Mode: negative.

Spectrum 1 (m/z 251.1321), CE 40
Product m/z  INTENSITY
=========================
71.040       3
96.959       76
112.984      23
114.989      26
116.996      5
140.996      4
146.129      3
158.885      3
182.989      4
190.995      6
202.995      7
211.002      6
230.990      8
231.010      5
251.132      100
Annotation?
C11H23O4S-; most likely C11H24O4S as [M-H]-. No structure assigned. Class: Organic sulfuric acids and derivatives. Confidence 0.83. The spectrum may be mixed. tR 447 s.
Candidates for C11H24O4S [M-H]-, with the chance of each: undecyl hydrogen sulfate, CCCCCCCCCCCOS(=O)(=O)O: 0.14; 2-methyldecyl hydrogen sulfate, CCCCCCCCC(C)COS(=O)(=O)O: 0.03; none of these: 0.83
Peak formulas, by exact mass: 251.132: C11H23O4S- (precursor); 96.959: HO4S-

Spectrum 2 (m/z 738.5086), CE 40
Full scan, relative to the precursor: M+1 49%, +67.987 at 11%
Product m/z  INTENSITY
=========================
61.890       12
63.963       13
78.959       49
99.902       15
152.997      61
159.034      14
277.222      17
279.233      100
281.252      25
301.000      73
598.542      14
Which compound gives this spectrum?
Ion formula probably C41H73NO8P-. This scan alone may not settle the call. tR 446 s.

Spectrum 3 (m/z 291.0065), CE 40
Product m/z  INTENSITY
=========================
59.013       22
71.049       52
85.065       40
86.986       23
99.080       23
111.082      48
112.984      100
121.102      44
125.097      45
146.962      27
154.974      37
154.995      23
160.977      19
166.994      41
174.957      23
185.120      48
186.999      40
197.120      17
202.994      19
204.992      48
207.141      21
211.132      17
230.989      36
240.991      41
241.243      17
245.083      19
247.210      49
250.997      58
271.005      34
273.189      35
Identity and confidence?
Not annotated. The spectrum may be mixed. tR 448 s.

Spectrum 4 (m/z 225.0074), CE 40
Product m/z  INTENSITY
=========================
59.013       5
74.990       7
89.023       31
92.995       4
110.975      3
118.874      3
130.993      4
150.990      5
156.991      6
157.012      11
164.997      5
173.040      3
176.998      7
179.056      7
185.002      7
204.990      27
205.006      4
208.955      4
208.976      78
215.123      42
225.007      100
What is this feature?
Not annotated. The spectrum may be mixed. tR 448 s.

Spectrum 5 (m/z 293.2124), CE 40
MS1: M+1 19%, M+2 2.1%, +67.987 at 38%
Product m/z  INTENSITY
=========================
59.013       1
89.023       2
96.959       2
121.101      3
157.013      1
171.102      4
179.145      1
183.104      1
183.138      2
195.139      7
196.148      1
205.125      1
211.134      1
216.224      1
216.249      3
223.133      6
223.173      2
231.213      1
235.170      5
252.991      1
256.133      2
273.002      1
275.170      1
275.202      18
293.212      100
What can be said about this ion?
No confident match or formula. tR 451 s.

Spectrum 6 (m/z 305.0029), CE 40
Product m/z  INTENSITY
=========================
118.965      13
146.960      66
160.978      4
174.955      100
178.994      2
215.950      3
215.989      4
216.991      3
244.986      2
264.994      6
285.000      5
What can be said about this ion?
Reads as inorganic or metal-containing ion. This scan alone may not settle the call. Confidence 0.78. The spectrum may be mixed. tR 448 s.

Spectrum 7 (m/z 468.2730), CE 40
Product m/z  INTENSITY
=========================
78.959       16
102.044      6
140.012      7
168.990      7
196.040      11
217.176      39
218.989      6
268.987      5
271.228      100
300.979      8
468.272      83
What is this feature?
Tentatively the lipid LPE 16:0;O (C21H44NO8P, [M-H]-). Confidence 0.68. The spectrum may be mixed. tR 447 s.
Peak formulas, by exact mass: 468.272: C21H43NO8P- (precursor); 271.228: C19H29N-•; 168.990: C3H6O6P-; 140.012: C2H7NO4P-; 78.959: O3P-

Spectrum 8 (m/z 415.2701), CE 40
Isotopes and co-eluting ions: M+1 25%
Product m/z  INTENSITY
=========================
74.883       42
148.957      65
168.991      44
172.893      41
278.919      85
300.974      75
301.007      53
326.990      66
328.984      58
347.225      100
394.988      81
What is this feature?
Ion formula probably C22H39O7-. This scan alone may not settle the call. Much of the strong signal is not assigned to this ion. tR 449 s.

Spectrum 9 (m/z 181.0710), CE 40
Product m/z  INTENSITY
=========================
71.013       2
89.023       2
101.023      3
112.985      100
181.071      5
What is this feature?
Ion formula probably C6H13O6-. Much of the strong signal is not assigned to this ion. The spectrum may be mixed. tR 449 s.

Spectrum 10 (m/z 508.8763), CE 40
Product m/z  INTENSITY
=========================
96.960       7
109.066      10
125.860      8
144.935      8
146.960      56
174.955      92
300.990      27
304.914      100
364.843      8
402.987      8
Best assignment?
Reads as inorganic or metal-containing ion. Confidence 0.80. The spectrum may be mixed. tR 446 s.

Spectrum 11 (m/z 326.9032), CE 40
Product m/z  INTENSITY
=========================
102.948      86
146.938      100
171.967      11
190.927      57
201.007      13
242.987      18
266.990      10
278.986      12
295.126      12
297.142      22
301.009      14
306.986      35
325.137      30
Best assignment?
Reads as inorganic or metal-containing ion. Confidence 0.80. The spectrum may be mixed. tR 448 s.

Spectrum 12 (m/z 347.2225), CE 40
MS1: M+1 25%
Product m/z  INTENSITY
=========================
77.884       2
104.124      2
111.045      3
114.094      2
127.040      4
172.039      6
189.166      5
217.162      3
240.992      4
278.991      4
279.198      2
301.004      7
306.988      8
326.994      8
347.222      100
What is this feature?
Ion formula probably C21H31O4-. tR 447 s.

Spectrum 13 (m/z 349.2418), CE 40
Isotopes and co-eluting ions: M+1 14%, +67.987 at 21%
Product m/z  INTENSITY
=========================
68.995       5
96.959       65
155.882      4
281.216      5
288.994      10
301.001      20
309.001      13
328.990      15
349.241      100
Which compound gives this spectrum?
[M-H]- of C18H38O4S; a weak lead is Sulfuric acid, monooctadecyl ester, CCCCCCCCCCCCCCCCCCOS(=O)(=O)O or something close to it. Class: Organic sulfuric acids and derivatives. Confidence 0.55. tR 446 s.
Candidates for C18H38O4S [M-H]-, with the chance of each: Sulfuric acid, monooctadecyl ester, CCCCCCCCCCCCCCCCCCOS(=O)(=O)O: 0.55; 2-heptylundecyl hydrogen sulfate, CCCCCCCCCC(CCCCCCC)COS(=O)(=O)O: 0.11; 2-octyldecyl hydrogen sulfate, CCCCCCCCC(CCCCCCCC)COS(=O)(=O)O: 0.09; 2-hexyldodecyl hydrogen sulfate, CCCCCCCCCCC(CCCCCC)COS(=O)(=O)O: 0.05; 6,10,14-trimethylpentadecyl hydrogen sulfate, CC(C)CCCC(C)CCCC(C)CCCCCOS(=O)(=O)O: 0.04; none of these: 0.16
Peak formulas, by exact mass: 349.241: C18H37O4S- (precursor); 96.959: HO4S-

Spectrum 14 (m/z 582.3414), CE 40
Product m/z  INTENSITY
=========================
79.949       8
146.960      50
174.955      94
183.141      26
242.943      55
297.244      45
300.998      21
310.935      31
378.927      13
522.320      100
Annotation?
Ion formula probably C27H53NO10P-. The call may need more than this one scan. The spectrum may be mixed. tR 446 s.

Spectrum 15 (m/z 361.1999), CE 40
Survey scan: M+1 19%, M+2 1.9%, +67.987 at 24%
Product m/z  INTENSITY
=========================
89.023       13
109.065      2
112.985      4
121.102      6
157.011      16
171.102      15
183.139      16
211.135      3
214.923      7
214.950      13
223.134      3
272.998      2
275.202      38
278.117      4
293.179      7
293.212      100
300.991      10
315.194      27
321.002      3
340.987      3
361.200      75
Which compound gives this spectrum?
Unassigned. tR 448 s.

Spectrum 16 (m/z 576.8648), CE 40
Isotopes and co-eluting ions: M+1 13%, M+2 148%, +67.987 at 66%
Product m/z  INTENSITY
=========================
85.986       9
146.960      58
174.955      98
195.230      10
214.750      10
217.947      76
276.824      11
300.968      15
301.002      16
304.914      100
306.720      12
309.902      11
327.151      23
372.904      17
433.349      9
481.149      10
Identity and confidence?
Reads as inorganic or metal-containing ion. Confidence 0.80. tR 447 s.

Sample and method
Source: Triticum aestivum
Acquired on: Thermo Q Exactive HF-X Orbitrap
Study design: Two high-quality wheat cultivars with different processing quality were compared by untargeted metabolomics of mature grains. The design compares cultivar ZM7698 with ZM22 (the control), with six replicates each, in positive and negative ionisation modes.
Method: negative polarity, C18
Material: grain
Extract: 80% methanol
Strain: Zhengmai 7698
Sample: sample source: wheat grains
Project: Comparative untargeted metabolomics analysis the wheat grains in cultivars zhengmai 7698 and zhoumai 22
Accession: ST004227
